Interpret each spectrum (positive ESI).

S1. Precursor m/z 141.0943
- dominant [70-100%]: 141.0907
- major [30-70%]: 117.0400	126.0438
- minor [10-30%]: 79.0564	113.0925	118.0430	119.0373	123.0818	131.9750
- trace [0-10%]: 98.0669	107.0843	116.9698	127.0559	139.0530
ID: No formula scored well. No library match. RT = 1.2 min

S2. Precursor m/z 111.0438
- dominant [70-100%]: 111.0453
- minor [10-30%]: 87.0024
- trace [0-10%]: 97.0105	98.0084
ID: Best ion formula, uncertain: C6H7O2+. A better scan would help confirm this. RT = 0.7 min

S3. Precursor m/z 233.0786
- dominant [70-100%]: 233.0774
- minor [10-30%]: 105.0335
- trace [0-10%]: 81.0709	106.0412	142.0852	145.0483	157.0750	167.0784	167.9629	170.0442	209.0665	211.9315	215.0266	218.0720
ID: Best ion formula, uncertain: C11H14NaO4+. A better scan would help confirm this. RT = 0.5 min

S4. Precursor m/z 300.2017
- dominant [70-100%]: 283.1744 [C12H27O7+ (loss of NH3)]
- minor [10-30%]: 89.0595 [C4H9O2+]	105.0316	133.0847	177.1125	223.0957	261.0473	281.1364	298.1414
- trace [0-10%]: 113.0166	118.0981	150.0667	174.9802	272.0552
ID: [M+NH4]+ of C12H26O7; best candidate, uncertain: Hexaethylene glycol, OCCOCCOCCOCCOCCOCCO. A better scan would help confirm this. RT = 1.8 min.
Ranked candidates for C12H26O7 [M+NH4]+: Hexaethylene glycol, OCCOCCOCCOCCOCCOCCO (0.54); other (0.46)

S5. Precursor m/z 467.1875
- dominant [70-100%]: 467.1876 [C23H27N6O3S+ precursor]
- minor [10-30%]: 147.0721	337.1167 [C17H15N5O3+•]
- trace [0-10%]: 149.0573	191.0330 [C8H5N3O3+•]	233.0816	237.1085 [C9H13N6O2+]	254.0067	258.1336 [C13H16N5O+]	259.0804	261.1054 [C14H17N2OS+]	298.0926 [C14H12N5O3+ (loss of C9H15NS)]	334.0826 [C13H14N6O3S+•]	339.1055
ID: [M+H]+ of C23H26N6O3S; probably Rogaratinib, COCc1c(-c2cc3cc(C)cc(OC)c3s2)c2c(N)ncnn2c1CN1CCNC(=O)C1 or a near isomer. A better scan would help confirm this. RT = 1.7 min.
Ranked candidates for C23H26N6O3S [M+H]+: Rogaratinib, COCc1c(-c2cc3cc(C)cc(OC)c3s2)c2c(N)ncnn2c1CN1CCNC(=O)C1 (0.40); other (0.60)

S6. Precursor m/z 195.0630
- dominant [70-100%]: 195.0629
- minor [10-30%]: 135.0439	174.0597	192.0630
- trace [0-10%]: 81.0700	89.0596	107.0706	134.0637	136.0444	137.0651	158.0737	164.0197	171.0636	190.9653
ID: Best ion formula, uncertain: C8H12NaO4+. A better scan would help confirm this. RT = 1.2 min

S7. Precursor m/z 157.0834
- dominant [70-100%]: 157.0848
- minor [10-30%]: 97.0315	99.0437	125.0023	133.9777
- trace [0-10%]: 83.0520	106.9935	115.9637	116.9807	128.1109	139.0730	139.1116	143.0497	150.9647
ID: Best ion formula, uncertain: C6H14NaO3+. This spectrum alone may not be enough to confirm it. RT = 0.6 min

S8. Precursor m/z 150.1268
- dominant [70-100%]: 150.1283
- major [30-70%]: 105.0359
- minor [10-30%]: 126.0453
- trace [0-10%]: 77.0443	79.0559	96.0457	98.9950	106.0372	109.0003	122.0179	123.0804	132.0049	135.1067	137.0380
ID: Best ion formula, uncertain: C10H16N+. A better scan would help confirm this. RT = 1.3 min

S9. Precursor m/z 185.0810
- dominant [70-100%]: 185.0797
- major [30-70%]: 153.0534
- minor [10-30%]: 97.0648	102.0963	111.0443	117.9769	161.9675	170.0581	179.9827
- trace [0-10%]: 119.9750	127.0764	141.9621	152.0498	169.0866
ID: Best ion formula, uncertain: C9H13O4+. RT = 1.9 min

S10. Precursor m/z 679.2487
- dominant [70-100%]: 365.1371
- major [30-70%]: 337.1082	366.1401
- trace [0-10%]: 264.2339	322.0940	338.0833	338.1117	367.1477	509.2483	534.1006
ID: Best ion formula, uncertain: C35H35N8O5S+. A better scan would help confirm this. RT = 1.3 min.
Ranked candidates for C35H34N8O5S [M+H]+: [C-]#[N+]C(=Cc1cc2c(s1)-c1ccc(N(C)CCOC(=O)NCc3ccc(COc4nc(N)nc5nc[nH]c45)cc3)cc1C2(C)C)C(=O)OC (0.19); COC(=O)C(C#N)=Cc1cc2c(s1)-c1ccc(N(C)CCOC(=O)NCc3ccc(COc4nc(N)nc5nc[nH]c45)cc3)cc1C2(C)C (0.07); other (0.74)

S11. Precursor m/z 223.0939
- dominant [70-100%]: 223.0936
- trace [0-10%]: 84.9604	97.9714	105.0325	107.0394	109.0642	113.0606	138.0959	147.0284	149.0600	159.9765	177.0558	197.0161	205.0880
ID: Best ion formula, uncertain: C10H16NaO4+. A better scan would help confirm this. RT = 1.4 min

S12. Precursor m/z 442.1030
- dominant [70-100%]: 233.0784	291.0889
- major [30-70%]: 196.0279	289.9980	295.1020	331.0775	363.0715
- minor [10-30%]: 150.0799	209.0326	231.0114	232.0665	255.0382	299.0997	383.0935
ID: No formula scored well. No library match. RT = 1.5 min

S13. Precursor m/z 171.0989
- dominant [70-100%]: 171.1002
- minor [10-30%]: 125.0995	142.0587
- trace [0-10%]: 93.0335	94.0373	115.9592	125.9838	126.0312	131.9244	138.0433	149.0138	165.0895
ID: Best ion formula, uncertain: C7H16NaO3+. A better scan would help confirm this. RT = 1.8 min

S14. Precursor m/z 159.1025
- dominant [70-100%]: 141.0915 [C8H13O2+ (loss of H2O)]
- minor [10-30%]: 97.0614	113.0948
- trace [0-10%]: 81.0728	93.0690 [C7H9+ (loss of CH6O3)]	106.9894	122.0672	128.0246	130.1691	135.9454	141.9581	143.9164	148.0584	159.1044
ID: C8H15O3+; most likely C8H14O3 as [M+H]+. No structure assigned. A better scan would help confirm this. RT = 1.1 min

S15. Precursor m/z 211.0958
- dominant [70-100%]: 149.0603 [C9H9O2+ (loss of C2H6O2)]
- major [30-70%]: 105.0351
- minor [10-30%]: 150.0651
- trace [0-10%]: 81.0314	117.0072	123.0446 [C7H7O2+ (loss of C4H8O2)]	123.0762	125.0587 [C7H9O2+ (loss of C4H6O2)]	137.0182	175.0635	176.9757	179.0672	205.9533	209.0754
ID: [M+H]+ of C11H14O4, probably 2-(2-Hydroxyethoxy)ethyl benzoate, O=C(OCCOCCO)c1ccccc1. Likely class: Benzene and substituted derivatives. A better scan would help confirm this. RT = 1.9 min.
Ranked candidates for C11H14O4 [M+H]+: 2-(2-Hydroxyethoxy)ethyl benzoate, O=C(OCCOCCO)c1ccccc1 (0.71); other (0.29)

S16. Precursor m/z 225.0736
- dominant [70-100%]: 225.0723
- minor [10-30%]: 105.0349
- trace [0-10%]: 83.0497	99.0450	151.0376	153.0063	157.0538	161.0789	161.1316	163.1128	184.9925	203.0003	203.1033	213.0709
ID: By mass alone: 83.0497 C5H7O+. No formula scored well. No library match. RT = 1.7 min

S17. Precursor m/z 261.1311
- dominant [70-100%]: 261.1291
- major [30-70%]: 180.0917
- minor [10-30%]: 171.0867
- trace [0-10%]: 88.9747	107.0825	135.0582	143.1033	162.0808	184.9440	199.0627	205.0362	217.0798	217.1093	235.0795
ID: Best ion formula, uncertain: C10H22NaO6+. Another ion of the same compound would help confirm this. RT = 1.0 min

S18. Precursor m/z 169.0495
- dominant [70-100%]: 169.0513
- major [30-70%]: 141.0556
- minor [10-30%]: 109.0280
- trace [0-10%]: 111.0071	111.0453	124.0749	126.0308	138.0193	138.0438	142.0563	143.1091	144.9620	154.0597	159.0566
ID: Precursor loses CO to 141.0556, C2H4O2 to 109.0280. By mass alone: 111.0071 C5H3O3+. No formula scored well. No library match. RT = 1.6 min

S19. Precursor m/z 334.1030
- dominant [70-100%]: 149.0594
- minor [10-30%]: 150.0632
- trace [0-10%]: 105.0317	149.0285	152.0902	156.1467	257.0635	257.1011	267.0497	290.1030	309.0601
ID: Tentative formulas, best first: C15H16N3O6+ (72% of fragment height). Top candidate: [M+H]+ of C15H15N3O6. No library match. RT = 1.1 min

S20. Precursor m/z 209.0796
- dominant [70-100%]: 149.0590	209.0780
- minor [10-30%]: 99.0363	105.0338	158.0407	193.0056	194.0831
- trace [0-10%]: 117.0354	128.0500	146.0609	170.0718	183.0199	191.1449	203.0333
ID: Precursor loses C2H4O2 to 149.0590. By mass alone: 128.0500 C9H6N+. No formula scored well. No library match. RT = 0.8 min

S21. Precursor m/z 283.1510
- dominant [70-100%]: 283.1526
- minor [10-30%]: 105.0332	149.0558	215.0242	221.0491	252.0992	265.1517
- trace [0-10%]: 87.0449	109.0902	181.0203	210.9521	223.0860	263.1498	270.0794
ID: Best ion formula, uncertain: C13H24NaO5+. This spectrum alone may not be enough to confirm it. RT = 1.7 min

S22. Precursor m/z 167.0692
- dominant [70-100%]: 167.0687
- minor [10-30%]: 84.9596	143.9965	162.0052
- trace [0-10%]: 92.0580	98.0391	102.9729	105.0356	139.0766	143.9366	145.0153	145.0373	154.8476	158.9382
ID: No formula scored well. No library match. RT = 0.6 min

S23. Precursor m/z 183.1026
- dominant [70-100%]: 183.1013 [C10H15O3+ precursor]
- major [30-70%]: 125.0596 [C7H9O2+ (loss of C3H6O)]	165.0912 [C10H13O2+ (loss of H2O)]
- minor [10-30%]: 137.0950 [C9H13O+ (loss of CH2O2)]	159.9681
- trace [0-10%]: 95.0840	97.0660	97.9681	113.9630	115.9779	123.0454	141.0889	141.9542	155.1147
ID: Best ion formula, uncertain: C10H15O3+. RT = 1.5 min

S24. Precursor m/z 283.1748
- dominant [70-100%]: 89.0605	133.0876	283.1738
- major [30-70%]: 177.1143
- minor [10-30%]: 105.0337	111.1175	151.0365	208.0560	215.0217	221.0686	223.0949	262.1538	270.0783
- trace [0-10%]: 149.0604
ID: Composition C12H27O7+; not identified further. RT = 1.8 min

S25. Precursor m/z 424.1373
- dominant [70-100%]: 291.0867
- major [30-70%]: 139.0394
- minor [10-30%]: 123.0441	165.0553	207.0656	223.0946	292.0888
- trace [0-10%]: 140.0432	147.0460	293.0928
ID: By mass alone: 139.0394 C7H7O3+, 123.0441 C7H7O2+. No formula scored well. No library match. RT = 1.6 min

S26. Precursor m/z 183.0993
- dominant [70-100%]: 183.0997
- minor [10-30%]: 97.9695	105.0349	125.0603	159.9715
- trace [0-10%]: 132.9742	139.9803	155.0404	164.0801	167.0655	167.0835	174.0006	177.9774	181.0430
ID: Reads as inorganic or metal-containing ion. A better scan would help confirm this. RT = 0.9 min

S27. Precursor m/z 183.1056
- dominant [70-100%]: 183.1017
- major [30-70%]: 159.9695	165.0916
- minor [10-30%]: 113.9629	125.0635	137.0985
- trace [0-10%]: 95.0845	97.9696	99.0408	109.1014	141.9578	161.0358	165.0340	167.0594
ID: Reads as inorganic or metal-containing ion. A better scan would help confirm this. RT = 1.4 min

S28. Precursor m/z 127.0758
- dominant [70-100%]: 99.0803 [C6H11O+ (loss of CO)]	127.0762 [C7H11O2+ precursor]
- minor [10-30%]: 84.9602	85.0637 [C5H9O+ (loss of C2H2O)]	105.0372	114.0434
- trace [0-10%]: 81.0708	86.9639	95.0468	109.0648 [C7H9O+ (loss of H2O)]	110.0588	116.9740	120.9618
ID: Best ion formula, uncertain: C7H11O2+. A better scan would help confirm this. RT = 0.7 min.
Ranked candidates for C7H10O2 [M+H]+: CC1CC(C)C(=O)C1=O (0.12); other (0.88)

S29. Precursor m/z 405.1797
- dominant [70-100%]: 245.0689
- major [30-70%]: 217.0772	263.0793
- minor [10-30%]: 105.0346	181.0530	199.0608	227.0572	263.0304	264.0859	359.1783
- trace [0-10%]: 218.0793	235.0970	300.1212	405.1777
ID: Best ion formula, uncertain: C24H25N2O4+. A better scan would help confirm this. RT = 1.0 min

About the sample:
Organism: Homo sapiens
Acquired on: maXis
Material: feces
Project: Danone fermentation study
